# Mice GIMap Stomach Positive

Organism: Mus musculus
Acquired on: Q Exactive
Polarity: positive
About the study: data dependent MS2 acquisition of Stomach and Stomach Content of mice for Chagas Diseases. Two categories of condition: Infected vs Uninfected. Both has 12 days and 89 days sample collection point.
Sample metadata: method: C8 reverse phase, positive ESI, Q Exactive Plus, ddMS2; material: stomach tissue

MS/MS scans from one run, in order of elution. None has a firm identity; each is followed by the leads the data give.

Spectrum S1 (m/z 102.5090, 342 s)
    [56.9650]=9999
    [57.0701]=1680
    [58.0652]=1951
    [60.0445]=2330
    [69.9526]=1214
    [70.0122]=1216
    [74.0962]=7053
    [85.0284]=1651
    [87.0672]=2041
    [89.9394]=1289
Unknown.

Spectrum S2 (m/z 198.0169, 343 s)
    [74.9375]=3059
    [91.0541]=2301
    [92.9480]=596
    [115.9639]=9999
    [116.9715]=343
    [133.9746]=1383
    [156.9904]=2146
Reads as inorganic or metal-containing ion.

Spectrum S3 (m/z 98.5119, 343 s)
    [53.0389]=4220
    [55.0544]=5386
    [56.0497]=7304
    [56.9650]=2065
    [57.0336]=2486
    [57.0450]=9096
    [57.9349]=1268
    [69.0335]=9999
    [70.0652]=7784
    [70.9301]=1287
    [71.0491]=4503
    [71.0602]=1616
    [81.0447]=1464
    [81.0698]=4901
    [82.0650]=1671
Unassigned.

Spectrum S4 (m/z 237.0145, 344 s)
    [55.0544]=262
    [57.0700]=275
    [61.0108]=5102 C2H5S+ loss of C8H4N2OS
    [67.0542]=304
    [69.0697]=272
    [79.0542]=252
    [81.0697]=428
    [83.0853]=221
    [86.0058]=2143 C3H4NS+ loss of C7H5NOS
    [95.0854]=475
    [107.0853]=279
    [115.9639]=774
    [121.1012]=294
    [123.9543]=295
    [135.1165]=217
    [152.0162]=5024 C7H6NOS+ loss of C3H3NS
    [154.9664]=280
    [164.0163]=340 C8H6NOS+ loss of C2H3NS
    [172.9145]=295
    [172.9769]=674
    [177.0115]=7201 C8H5N2OS+ loss of C2H4S
    [190.9248]=811
    [191.0273]=1059 C9H7N2OS+ loss of CH2S
    [193.9726]=1440
    [195.0224]=314
    [195.9303]=750
    [195.9931]=363
    [213.9411]=1534
    [219.2105]=310
    [237.0149]=9999 C10H9N2OS2+ precursor
Tentatively 2-(4,5-dihydro-1,3-thiazol-2-yl)-1,3-benzothiazol-6-ol, Oc1ccc2nc(C3=NCCS3)sc2c1 (C10H8N2OS2, [M+H]+). Likely class: Benzothiazoles.
Structure candidates for C10H8N2OS2 [M+H]+, most likely first: 2-(4,5-dihydro-1,3-thiazol-2-yl)-1,3-benzothiazol-6-ol, Oc1ccc2nc(C3=NCCS3)sc2c1 50% | 2-(4,5-dihydro-1,3-thiazol-2-yl)-1,2-benzothiazol-3-one, O=c1c2ccccc2sn1C1=NCCS1 4% | 2-(4,5-dihydro-1,3-thiazol-2-yl)-1,3-benzothiazol-4-ol, Oc1cccc2sc(C3=NCCS3)nc12 4% | not listed 42%

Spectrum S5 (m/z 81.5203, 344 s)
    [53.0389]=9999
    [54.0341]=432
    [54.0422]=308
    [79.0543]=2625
No confident match or formula.

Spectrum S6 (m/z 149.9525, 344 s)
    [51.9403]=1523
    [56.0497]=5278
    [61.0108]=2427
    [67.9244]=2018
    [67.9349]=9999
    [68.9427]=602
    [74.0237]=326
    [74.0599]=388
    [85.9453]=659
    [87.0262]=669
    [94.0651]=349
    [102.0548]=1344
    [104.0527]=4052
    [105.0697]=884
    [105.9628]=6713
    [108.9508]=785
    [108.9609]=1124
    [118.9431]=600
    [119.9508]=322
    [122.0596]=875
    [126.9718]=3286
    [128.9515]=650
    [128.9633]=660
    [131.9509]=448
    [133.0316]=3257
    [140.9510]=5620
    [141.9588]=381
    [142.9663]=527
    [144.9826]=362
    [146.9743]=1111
Reads as inorganic or metal-containing ion. A better scan would help confirm this.

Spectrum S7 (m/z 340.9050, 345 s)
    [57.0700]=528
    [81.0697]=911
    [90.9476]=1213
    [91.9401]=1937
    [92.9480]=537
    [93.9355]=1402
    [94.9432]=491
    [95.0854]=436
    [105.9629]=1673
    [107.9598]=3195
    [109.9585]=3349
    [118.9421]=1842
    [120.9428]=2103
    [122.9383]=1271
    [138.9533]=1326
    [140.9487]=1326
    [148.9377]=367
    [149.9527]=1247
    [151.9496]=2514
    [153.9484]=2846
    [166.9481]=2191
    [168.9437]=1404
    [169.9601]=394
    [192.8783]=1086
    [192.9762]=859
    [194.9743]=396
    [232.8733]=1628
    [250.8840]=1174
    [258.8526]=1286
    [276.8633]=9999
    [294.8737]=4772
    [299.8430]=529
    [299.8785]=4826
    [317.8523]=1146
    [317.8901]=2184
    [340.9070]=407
Reads as inorganic or metal-containing ion.

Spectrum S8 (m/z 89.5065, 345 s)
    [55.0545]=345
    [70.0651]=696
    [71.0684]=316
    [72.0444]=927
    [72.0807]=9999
Unknown.

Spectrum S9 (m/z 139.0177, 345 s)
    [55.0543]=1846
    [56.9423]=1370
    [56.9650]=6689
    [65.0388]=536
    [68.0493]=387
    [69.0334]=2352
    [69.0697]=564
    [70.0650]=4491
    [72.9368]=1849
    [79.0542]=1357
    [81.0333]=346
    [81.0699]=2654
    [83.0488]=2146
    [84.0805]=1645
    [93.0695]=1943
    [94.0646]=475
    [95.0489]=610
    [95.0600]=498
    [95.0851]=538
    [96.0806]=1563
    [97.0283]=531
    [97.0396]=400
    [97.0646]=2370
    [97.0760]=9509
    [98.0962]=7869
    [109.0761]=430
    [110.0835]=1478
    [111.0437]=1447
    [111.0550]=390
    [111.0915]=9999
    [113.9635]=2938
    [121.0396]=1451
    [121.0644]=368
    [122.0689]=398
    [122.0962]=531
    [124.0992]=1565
Reads as inorganic or metal-containing ion. A better scan would help confirm this.

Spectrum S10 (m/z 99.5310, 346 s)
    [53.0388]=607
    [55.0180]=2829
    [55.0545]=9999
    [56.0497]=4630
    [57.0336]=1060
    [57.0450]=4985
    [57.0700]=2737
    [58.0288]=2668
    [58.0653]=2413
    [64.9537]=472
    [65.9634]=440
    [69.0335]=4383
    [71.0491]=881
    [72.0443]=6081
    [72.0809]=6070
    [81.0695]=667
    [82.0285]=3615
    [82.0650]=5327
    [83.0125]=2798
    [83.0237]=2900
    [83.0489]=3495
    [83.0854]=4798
No confident match or formula.

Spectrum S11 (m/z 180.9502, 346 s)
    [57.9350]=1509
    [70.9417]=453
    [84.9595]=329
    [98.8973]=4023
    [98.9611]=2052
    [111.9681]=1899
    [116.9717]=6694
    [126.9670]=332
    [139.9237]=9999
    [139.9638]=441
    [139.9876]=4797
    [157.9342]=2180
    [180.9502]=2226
Reads as inorganic or metal-containing ion.

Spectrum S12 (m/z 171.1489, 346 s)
    [55.0545]=2240 C4H7+ loss of C5H12N2O
    [56.9650]=751
    [57.0337]=370 C3H5O+ loss of C6H14N2
    [69.0334]=383 C4H5O+ loss of C5H14N2
    [69.0699]=538 C5H9+ loss of C4H10N2O
    [72.0443]=8876 C3H6NO+ loss of C6H13N
    [72.0807]=422 C4H10N+ loss of C5H9NO
    [73.0283]=460
    [79.0542]=374 C6H7+ loss of C3H12N2O
    [83.0854]=2333 C6H11+ loss of C3H8N2O
    [84.0443]=1701 C4H6NO+ loss of C5H13N
    [88.9078]=386
    [88.9524]=3601
    [89.0708]=8129 C3H9N2O+ loss of C6H10
    [93.0576]=363
    [94.0603]=481
    [97.0649]=410 C6H9O+ loss of C3H10N2
    [98.9751]=752
    [100.1119]=3020 C6H14N+ loss of C3H5NO
    [101.0071]=344
    [106.9630]=490
    [107.0854]=431 C8H11+ loss of CH8N2O
    [110.0124]=910
    [111.0914]=357 C6H11N2+ loss of C3H8O
    [115.9640]=345
    [119.0174]=1146
    [125.0596]=435
    [125.0958]=443 C8H13O+ loss of CH6N2
    [128.0230]=1053
    [129.9345]=465
    [129.9789]=381
    [130.0496]=1047
    [151.0389]=529
    [153.0548]=494
    [153.0910]=363
    [171.1489]=9999 C9H19N2O+ precursor
Ion C9H19N2O+, likely [M+H]+ of C9H18N2O; structure open.
Structure candidates for C9H18N2O [M+H]+, most likely first: 3-Cyclohexyl-1,1-dimethylurea, CN(C)C(=O)NC1CCCCC1 46% | not listed 54%

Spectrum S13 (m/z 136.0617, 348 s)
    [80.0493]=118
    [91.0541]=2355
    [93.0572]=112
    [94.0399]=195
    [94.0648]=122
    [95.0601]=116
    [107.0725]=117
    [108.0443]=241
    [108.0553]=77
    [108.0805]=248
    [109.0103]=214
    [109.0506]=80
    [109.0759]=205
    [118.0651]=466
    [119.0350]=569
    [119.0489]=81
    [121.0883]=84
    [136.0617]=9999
The ion is C5H6N5+.

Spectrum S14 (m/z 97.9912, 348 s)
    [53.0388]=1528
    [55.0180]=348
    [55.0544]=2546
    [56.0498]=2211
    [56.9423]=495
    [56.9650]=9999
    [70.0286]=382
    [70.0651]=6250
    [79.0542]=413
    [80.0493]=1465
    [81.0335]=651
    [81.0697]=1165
Not annotated.

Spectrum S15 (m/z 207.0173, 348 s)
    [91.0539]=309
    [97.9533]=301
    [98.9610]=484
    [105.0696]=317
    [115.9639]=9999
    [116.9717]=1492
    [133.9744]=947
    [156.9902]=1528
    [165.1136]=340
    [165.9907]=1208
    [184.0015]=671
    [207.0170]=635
Reads as inorganic or metal-containing ion.

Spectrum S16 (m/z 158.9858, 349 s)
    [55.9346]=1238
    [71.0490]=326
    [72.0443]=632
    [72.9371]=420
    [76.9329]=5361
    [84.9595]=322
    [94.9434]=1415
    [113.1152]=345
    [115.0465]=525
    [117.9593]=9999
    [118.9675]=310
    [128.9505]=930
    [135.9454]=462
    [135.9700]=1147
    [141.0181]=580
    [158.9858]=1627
Probably not a sample metabolite as such: chromium adduct ion, CrC3H6N3Na+.
